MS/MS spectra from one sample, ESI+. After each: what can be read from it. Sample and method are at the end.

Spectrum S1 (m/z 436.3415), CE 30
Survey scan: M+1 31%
57.0699 8 C4H9+
71.0854 15 C5H11+
92.0071 3
149.0229 100 C8H5O3+
167.0334 14 C8H7O4+
Annotation?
Likely formula C26H42O4 ([M+NH4]+, ion C26H46NO4+). Estimated probability 0.93. RT = 23.2 min.
Chance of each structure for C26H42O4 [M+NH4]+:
- Dinonyl phthalate, CCCCCCCCCOC(=O)c1ccccc1C(=O)OCCCCCCCCC, p=11%
- Octyl decyl phthalate, CCCCCCCCCCOC(=O)c1ccccc1C(=O)OCCCCCCCC, p=5%
- 1-O-heptyl 2-O-undecyl benzene-1,2-dicarboxylate, CCCCCCCCCCCOC(=O)c1ccccc1C(=O)OCCCCCCC, p=4%
- bis(2-ethylheptyl) benzene-1,2-dicarboxylate, CCCCCC(CC)COC(=O)c1ccccc1C(=O)OCC(CC)CCCCC, p=3%
- other, p=77%

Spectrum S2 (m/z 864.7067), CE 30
67.0542 36 C5H7+
69.0698 52 C5H9+
71.0857 27 C5H11+
79.0541 27 C6H7+
81.0698 82 C6H9+
83.0852 59 C6H11+
92.0121 28
93.0694 31 C7H9+
95.0852 55 C7H11+
97.1010 51 C7H13+
107.0854 29 C8H11+
109.1009 80 C8H13+
111.1170 22 C8H15+
121.1005 85 C9H13+
123.1166 24 C9H15+
135.1167 32 C10H15+
149.1325 24 C11H17+
519.4408 48 C33H59O4+
549.4883 43 C38H63NO+•
551.4995 43
577.5208 34 C40H67NO+•
591.4969 100 C37H67O5+
Which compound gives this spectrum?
Ion formula probably C55H94NO6+. Estimated probability 0.80. The spectrum may be mixed. RT = 23.2 min

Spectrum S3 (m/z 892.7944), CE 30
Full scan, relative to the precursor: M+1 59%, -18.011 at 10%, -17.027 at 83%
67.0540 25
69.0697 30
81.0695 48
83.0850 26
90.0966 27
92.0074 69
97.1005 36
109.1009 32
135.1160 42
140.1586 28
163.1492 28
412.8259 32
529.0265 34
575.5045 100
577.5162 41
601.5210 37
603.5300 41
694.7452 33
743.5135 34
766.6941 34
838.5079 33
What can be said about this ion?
Ion formula probably C55H106NO7+. A better scan would help confirm this. RT = 23.3 min

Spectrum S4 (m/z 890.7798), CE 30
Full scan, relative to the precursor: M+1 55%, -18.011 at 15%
67.0541 27 C5H7+
67.9823 22
81.0698 48 C6H9+
83.0855 48 C6H11+
92.0077 67
92.0120 30
95.0852 56 C7H11+
97.1011 36 C7H13+
109.1010 46 C8H13+
120.8358 22
121.1010 57 C9H13+
135.1160 36 C10H15+
137.9536 24
279.2298 36
468.5604 28
577.5161 100 C37H69O4+
591.4996 45
617.5073 83
What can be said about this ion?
Ion formula probably C55H104NO7+. A better scan would help confirm this. Estimated probability 0.78. RT = 23.3 min

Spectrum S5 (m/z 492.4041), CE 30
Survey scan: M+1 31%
60.0810 3
85.1010 5 C6H13+
102.1275 100
What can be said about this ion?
Ion formula probably C30H54NO4+. Estimated probability 0.81. RT = 23.3 min

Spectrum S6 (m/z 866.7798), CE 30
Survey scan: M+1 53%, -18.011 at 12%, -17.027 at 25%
67.0541 23 C5H7+
69.0695 25 C5H9+
71.0854 19 C5H11+
81.0698 34 C6H9+
83.0853 39 C6H11+
85.1010 17 C6H13+
92.0069 16
95.0853 34 C7H11+
97.1007 24 C7H13+
109.1009 27 C8H13+
121.1006 14 C9H13+
123.1166 21 C9H15+
135.1160 18 C10H15+
174.0734 9
239.2350 11
259.2950 9
265.2487 11
377.6532 9
549.4863 59 C35H65O4+
551.5037 18 C35H67O4+
575.4993 93
577.5170 100 C37H69O4+
What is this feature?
Ion formula probably C53H104NO7+. RT = 23.3 min

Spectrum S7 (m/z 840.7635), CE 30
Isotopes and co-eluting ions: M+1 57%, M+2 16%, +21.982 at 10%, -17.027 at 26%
63.9353 8
67.0541 15 C5H7+
69.0697 18 C5H9+
71.0854 20 C5H11+
81.0697 31 C6H9+
83.0852 31 C6H11+
85.1013 16 C6H13+
88.1118 10
93.0702 12 C7H9+
95.0853 29 C7H11+
97.1013 13 C7H13+
109.1014 15 C8H13+
120.9998 10
123.1166 15 C9H15+
135.1161 12 C10H15+
140.8933 9
208.8535 11
239.2354 12 C16H31O+
549.4885 100
551.4984 77
What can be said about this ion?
The ion is C51H102NO7+. Likely class: Glycerolipids. Estimated probability 0.92. RT = 23.3 min

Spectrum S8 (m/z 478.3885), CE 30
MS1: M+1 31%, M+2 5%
88.1117 100 C5H14N+
What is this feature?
Ion formula probably C29H52NO4+. Estimated probability 0.81. RT = 23.3 min

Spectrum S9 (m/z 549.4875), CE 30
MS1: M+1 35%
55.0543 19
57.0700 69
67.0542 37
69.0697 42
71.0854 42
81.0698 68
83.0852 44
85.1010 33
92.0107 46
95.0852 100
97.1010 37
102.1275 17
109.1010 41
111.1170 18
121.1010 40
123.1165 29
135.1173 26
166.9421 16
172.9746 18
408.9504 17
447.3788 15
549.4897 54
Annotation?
Small ions: 123.1165 C9H15+, 121.1010 C9H13+, 111.1170 C8H15+, 109.1010 C8H13+, 102.1275 C6H16N+, 97.1010 C7H13+, 95.0852 C7H11+, 85.1010 C6H13+, 83.0852 C6H11+, 81.0698 C6H9+, 71.0854 C5H11+, 69.0697 C5H9+, 67.0542 C5H7+, 57.0700 C4H9+, 55.0543 C4H7+. Formula: undetermined. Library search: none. RT = 23.3 min

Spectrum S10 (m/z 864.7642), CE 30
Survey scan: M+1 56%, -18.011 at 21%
67.0541 14 C5H7+
69.0697 22 C5H9+
71.0852 34 C5H11+
81.0697 57 C6H9+
83.0854 32 C6H11+
85.1006 20 C6H13+
92.0086 64
93.0699 22 C7H9+
95.0852 52 C7H11+
97.1013 24 C7H13+
109.1010 37 C8H13+
121.1011 27 C9H13+
130.1537 14
135.1160 19 C10H15+
145.0537 15
260.9222 15
279.2295 17
311.2579 18 C19H35O3+
519.4414 21
545.1663 18
551.4983 100
591.4953 98 C37H67O5+
Annotation?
Ion formula probably C53H102NO7+. A better scan would help confirm this. Estimated probability 0.90. RT = 23.3 min

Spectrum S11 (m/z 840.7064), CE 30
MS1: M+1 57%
67.0540 59 C5H7+
69.0699 45 C5H9+
79.0539 26 C6H7+
81.0697 79 C6H9+
83.0852 55 C6H11+
91.0539 40 C7H7+
92.0094 42
93.0698 41 C7H9+
95.0852 86 C7H11+
97.1009 41 C7H13+
107.0850 36 C8H11+
109.1007 53 C8H13+
119.0853 42 C9H11+
121.1008 92 C9H13+
133.1010 28 C10H13+
135.1163 51 C10H15+
283.2263 35 C17H31O3+
311.2566 34 C19H35O3+
519.4370 100
549.4871 58 C35H65O4+
551.4989 48
569.4540 43 C37H61O4+
Annotation?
The ion is C53H94NO6+. Estimated probability 1.00. RT = 23.4 min

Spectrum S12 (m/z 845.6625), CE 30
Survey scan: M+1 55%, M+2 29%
69.0698 33 C5H9+
81.0699 29 C6H9+
92.0094 100
103.0588 26
121.1014 36 C9H13+
144.0625 34
589.4789 41 C35H66NaO5+
Annotation?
Ion formula probably C53H90NaO6+. Estimated probability 0.55. RT = 23.4 min

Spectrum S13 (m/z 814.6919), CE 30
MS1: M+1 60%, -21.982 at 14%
60.0808 66
67.0542 50 C5H7+
69.0696 49 C5H9+
79.0541 24 C6H7+
81.0697 100 C6H9+
83.0849 41 C6H11+
92.0095 29
93.0698 37 C7H9+
95.0852 71 C7H11+
97.1010 30 C7H13+
107.0850 43 C8H11+
109.1009 48 C8H13+
121.1007 57 C9H13+
123.1169 23 C9H15+
135.1164 53 C10H15+
149.1324 27 C11H17+
197.0804 100 C10H13O4+
198.0839 40
311.2574 23 C19H35O3+
493.4206 23
543.4381 49 C35H59O4+
547.4698 77 C35H63O4+
What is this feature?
The ion is C51H92NO6+. A better scan would help confirm this. Estimated probability 0.97. RT = 23.4 min

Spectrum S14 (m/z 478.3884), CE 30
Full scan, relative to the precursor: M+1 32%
88.1117 100 C5H14N+
What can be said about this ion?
Ion formula probably C29H52NO4+. A better scan would help confirm this. Estimated probability 0.79. RT = 23.4 min

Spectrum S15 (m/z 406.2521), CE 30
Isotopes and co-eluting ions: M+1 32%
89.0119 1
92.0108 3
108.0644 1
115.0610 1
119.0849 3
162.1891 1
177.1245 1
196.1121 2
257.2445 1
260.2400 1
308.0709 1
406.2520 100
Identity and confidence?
The ion is C30H32N+. A better scan would help confirm this. RT = 23.4 min

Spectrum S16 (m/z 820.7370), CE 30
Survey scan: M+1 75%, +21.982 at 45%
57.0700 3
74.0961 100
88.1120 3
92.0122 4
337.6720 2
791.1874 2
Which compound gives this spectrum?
Ion formula probably C51H98NO6+. Estimated probability 0.86. RT = 23.4 min

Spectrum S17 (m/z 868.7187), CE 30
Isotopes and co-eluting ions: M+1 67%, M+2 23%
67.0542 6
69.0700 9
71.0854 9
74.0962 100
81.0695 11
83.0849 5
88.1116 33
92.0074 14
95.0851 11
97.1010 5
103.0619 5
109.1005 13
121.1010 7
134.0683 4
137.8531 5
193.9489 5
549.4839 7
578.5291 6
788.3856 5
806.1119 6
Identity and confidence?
Small ions: 121.1010 C9H13+, 109.1005 C8H13+, 97.1010 C7H13+, 95.0851 C7H11+, 88.1116 C5H14N+, 83.0849 C6H11+, 81.0695 C6H9+, 74.0962 C4H12N+, 71.0854 C5H11+, 69.0700 C5H9+, 67.0542 C5H7+. Formula: undetermined. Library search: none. RT = 23.4 min

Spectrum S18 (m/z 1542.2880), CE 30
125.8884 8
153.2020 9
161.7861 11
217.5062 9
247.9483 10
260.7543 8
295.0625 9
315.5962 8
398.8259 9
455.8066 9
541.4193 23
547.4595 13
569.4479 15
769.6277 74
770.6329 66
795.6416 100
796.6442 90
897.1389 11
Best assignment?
Ion formula probably C98H173O12+. This ion alone may not settle the call. Some main peaks are unassigned, so the spectrum may be mixed. RT = 23.5 min

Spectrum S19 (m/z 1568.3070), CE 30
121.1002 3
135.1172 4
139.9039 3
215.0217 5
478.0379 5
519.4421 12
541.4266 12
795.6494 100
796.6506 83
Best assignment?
Ion formula probably C98H176NaO12+. This ion alone may not settle the call. Some main peaks are unassigned, so the spectrum may be mixed. RT = 23.5 min

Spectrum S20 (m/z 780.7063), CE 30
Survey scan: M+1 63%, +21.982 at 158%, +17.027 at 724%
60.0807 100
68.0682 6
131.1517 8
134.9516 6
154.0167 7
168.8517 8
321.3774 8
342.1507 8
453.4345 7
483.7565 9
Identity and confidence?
Ion formula probably C48H94NO6+. A better scan would help confirm this. Estimated probability 0.82. RT = 23.5 min

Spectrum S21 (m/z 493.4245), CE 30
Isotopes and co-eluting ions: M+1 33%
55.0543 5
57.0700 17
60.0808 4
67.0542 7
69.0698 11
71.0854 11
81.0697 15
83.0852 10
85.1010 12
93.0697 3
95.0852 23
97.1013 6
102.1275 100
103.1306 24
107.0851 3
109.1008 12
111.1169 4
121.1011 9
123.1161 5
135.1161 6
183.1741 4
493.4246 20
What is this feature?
Ion formula probably C31H57O4+. The call may need more than this one scan. RT = 23.5 min

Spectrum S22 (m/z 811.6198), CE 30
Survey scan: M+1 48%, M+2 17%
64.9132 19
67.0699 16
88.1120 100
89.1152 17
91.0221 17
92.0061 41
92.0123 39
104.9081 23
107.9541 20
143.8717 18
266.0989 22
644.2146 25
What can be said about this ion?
Ion formula probably C49H88KO6+. This ion alone may not settle the call. Some main peaks are unassigned, so the spectrum may be mixed. RT = 23.5 min

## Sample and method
Organism or sample type: Mus musculus
Acquired on: Thermo Q Exactive Orbitrap
Preparation in this study: Modified Folch extraction (methanol/chloroform/water 5:5:2) with internal standards; UHPLC on Accucore C30 column, Q Exactive Orbitrap, positive mode, full MS 200-2000 m/z with data-dependent MS2.
Cobalamin: 500 nM
Genotype: Bckdha knockout
Strain: 3T3-L1
Material: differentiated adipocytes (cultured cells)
Time: 96 h
Dose: 100 uM
Treatment: iso-FA 16:0[D7] tracer
Title: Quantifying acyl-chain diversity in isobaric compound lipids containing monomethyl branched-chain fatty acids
